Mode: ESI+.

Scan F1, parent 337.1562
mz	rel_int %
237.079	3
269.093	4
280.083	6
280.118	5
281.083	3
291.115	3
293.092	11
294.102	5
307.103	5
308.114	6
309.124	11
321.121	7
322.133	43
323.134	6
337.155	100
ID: Likely formula C20H20N2O3 ([M+H]+, ion C20H21N2O3+). (p = 0.78). RT = 4.7 min.
Fragment ions: 269.093 C15H13N2O3+ (C5H8 lost); 293.092 C17H13N2O3+ (C3H8 lost); 309.124 C18H17N2O3+ (C2H4 lost); 322.133 C19H18N2O3+•; 337.155 C20H21N2O3+ (precursor)

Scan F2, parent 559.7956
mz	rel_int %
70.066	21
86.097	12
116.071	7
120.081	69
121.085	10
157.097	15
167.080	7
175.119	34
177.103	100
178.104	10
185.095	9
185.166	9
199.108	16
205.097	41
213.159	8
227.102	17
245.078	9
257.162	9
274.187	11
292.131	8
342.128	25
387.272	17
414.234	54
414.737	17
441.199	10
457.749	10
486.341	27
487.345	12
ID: Low-mass fragments fit 157.097 C7H13N2O2+, 120.081 C8H10N+, 116.071 C5H10NO2+, 86.097 C5H12N+. Often a marker: 120.081 (phenylalanine immonium); isomers are possible. RT = 4.0 min

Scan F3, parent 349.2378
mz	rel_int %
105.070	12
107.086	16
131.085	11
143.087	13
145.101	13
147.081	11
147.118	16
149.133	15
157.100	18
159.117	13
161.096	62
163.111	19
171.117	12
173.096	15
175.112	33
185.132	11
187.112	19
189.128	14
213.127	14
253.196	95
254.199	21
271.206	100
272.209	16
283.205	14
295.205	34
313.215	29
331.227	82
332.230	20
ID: [M+H]+ of C21H32O4; best candidate, uncertain: Alfadolone, CC12CC(=O)C3C(CCC4CC(O)CCC43C)C1CCC2C(=O)CO. Likely class: Steroids and steroid derivatives. (p = 0.52). RT = 4.7 min.
Possible structures for C21H32O4 [M+H]+ (probability): Alfadolone, CC12CC(=O)C3C(CCC4CC(O)CCC43C)C1CCC2C(=O)CO (52%); CC(=O)C1(O)CCC2C3CCC4CC(O)CCC4(C)C3C(=O)CC21C (19%); CC12CCC3C(CCC4=CC(=O)CC(O)C43C)C1CCC2C(O)CO (5%); CC(=O)C1CCC2C3CCC4CC(O)C(O)CC4(C)C3C(=O)CC12C (3%); not listed (21%)
Fragment ions: 105.070 C8H9+; 107.086 C8H11+; 131.085 C10H11+; 145.101 C11H13+; 147.081 C10H11O+; 147.118 C11H15+; 149.133 C11H17+; 159.117 C12H15+; 161.096 C11H13O+; 171.117 C13H15+; 173.096 C12H13O+; 175.112 C12H15O+; 185.132 C14H17+; 187.112 C13H15O+; 189.128 C13H17O+; 253.196 C19H25+ (C2H8O4 lost); 271.206 C19H27O+ (C2H6O3 lost); 331.227 C21H31O3+ (H2O lost)

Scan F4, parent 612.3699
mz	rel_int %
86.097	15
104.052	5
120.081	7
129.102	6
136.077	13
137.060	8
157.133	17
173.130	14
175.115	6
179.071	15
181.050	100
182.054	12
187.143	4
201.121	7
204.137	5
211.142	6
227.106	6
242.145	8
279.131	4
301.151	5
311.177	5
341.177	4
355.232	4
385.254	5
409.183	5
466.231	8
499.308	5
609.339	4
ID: Low-mass fragments fit 120.081 C8H10N+, 86.097 C5H12N+. Often a marker: 86.097 (leucine or isoleucine immonium); isomers are possible. RT = 4.3 min

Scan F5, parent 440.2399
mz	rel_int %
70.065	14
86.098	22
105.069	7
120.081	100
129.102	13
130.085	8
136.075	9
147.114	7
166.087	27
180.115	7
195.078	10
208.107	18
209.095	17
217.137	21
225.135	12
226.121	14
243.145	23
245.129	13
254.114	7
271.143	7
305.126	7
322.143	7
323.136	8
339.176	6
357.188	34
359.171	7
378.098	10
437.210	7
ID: Low-mass fragments fit 147.114 C6H15N2O2+, 129.102 C6H13N2O+, 120.081 C8H10N+, 70.065 C4H8N+. Often a marker: 120.081 (phenylalanine immonium); isomers are possible. RT = 4.2 min

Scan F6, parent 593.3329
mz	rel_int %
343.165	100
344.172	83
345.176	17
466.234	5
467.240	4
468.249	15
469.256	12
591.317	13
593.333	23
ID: Likely formula C33H44N4O6 ([M+H]+, ion C33H45N4O6+). RT = 4.5 min

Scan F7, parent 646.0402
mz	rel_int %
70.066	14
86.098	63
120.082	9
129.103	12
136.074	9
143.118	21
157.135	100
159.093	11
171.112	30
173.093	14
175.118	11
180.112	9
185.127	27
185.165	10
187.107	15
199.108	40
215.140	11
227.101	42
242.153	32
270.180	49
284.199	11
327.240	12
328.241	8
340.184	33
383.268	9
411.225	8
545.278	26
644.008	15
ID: Low-mass fragments fit 159.093 C10H11N2+, 143.118 C7H15N2O+, 129.103 C6H13N2O+. RT = 4.3 min

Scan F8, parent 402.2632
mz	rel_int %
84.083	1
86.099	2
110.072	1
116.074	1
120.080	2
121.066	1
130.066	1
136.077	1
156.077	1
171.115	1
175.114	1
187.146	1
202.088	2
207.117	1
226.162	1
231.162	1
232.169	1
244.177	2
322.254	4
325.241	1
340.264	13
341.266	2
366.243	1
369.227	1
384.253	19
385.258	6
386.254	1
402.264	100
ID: Best ion formula, uncertain: C24H36NO4+. This scan alone may not settle the call. RT = 4.0 min

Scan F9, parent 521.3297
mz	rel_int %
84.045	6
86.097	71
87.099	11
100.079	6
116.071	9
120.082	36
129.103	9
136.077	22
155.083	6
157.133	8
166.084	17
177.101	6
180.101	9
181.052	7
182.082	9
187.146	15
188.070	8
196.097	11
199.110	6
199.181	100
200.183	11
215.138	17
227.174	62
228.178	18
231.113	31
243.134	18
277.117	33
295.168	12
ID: Low-mass fragments fit 157.133 C8H17N2O+, 129.103 C6H13N2O+, 116.071 C5H10NO2+, 84.045 C4H6NO+. RT = 4.1 min

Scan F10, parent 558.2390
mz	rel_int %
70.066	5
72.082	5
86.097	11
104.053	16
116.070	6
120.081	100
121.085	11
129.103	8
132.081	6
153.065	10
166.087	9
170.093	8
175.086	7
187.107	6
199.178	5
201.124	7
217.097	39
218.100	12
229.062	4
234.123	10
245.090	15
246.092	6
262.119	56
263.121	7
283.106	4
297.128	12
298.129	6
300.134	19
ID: [M+H]+ of C27H35N5O6S; probably CSCCC(NC(=O)C(CC(N)=O)NC(=O)C(N)Cc1ccccc1)C(=O)NC(Cc1ccccc1)C(=O)O or a near isomer. Likely class: Polypeptides. (p = 0.73). RT = 4.2 min.
Possible structures for C27H35N5O6S [M+H]+ (probability): CSCCC(NC(=O)C(CC(N)=O)NC(=O)C(N)Cc1ccccc1)C(=O)NC(Cc1ccccc1)C(=O)O (73%); not listed (27%)
Fragment ions: 70.066 C4H8N+; 72.082 C4H10N+; 86.097 C5H12N+; 104.053 C4H10NS+; 116.070 C5H10NO2+; 120.081 C8H10N+; 129.103 C6H13N2O+; 132.081 C9H10N+; 153.065 C7H9N2O2+; 166.087 C9H12NO2+; 170.093 C7H12N3O2+; 187.107 C8H15N2O3+; 201.124 C9H17N2O3+; 217.097 C12H13N2O2+; 245.090 C10H15NO6+•; 262.119 C13H16N3O3+

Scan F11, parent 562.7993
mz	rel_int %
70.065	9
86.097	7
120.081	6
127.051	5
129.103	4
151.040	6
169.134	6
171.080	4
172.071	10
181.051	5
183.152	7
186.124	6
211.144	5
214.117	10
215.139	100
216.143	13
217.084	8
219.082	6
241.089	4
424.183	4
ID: Low-mass fragments fit 169.134 C9H17N2O+, 120.081 C8H10N+, 86.097 C5H12N+, 70.065 C4H8N+. RT = 4.1 min

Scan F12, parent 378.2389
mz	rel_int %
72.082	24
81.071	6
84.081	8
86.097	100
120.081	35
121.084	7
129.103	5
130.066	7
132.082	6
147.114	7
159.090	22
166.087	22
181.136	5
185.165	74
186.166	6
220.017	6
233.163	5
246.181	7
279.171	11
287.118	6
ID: Tentatively Val-Ile-Phe, CCC(C)C(NC(=O)C(N)C(C)C)C(=O)NC(Cc1ccccc1)C(=O)O or a related isomer (C20H31N3O4, [M+H]+). Likely class: Polypeptides. (p = 0.52). RT = 4.0 min.
Possible structures for C20H31N3O4 [M+H]+ (probability): Val-Leu-Phe, CC(C)CC(NC(=O)C(N)C(C)C)C(=O)NC(Cc1ccccc1)C(=O)O (19%); Val-Ile-Phe, CCC(C)C(NC(=O)C(N)C(C)C)C(=O)NC(Cc1ccccc1)C(=O)O (8%); not listed (73%)
Fragment ions: 72.082 C4H10N+; 84.081 C5H10N+; 86.097 C5H12N+; 120.081 C8H10N+; 129.103 C6H13N2O+; 130.066 C9H8N+; 166.087 C9H12NO2+; 185.165 C10H21N2O+; 246.181 C11H24N3O3+; 279.171 C15H23N2O3+ (C5H9NO lost)

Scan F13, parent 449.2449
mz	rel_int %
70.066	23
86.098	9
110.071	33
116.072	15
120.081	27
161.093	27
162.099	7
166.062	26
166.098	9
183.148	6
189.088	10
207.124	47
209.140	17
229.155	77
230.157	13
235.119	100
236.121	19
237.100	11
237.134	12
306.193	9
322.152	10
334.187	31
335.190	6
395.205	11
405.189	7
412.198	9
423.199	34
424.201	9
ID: Reads as magnesium adduct ion (MgC17H37N4O8+). (p = 0.81). RT = 4.0 min

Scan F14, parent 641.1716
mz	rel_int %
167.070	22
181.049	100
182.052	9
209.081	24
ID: Best ion formula, uncertain: C28H33O17+. (p = 0.67). RT = 4.1 min.
Fragment ions: 167.070 C9H11O3+; 181.049 C9H9O4+; 209.081 C11H13O4+

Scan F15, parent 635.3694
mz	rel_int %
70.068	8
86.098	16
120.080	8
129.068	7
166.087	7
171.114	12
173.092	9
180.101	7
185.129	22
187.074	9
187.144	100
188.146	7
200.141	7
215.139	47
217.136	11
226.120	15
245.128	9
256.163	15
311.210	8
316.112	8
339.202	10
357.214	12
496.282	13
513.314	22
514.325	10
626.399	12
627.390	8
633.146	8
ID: Low-mass fragments fit 173.092 C7H13N2O3+, 166.087 C9H12NO2+. RT = 4.2 min

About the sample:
Organism or sample type: Acinonyx jubatus
Mass spectrometer: maXis
Study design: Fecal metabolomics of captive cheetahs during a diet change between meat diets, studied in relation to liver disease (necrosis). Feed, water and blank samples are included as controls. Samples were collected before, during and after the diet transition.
Sample: time: DAY 14; method: C18 positive ESI maXis; material: feces; health: healthy; treatment: diet change to new meat diet
Study: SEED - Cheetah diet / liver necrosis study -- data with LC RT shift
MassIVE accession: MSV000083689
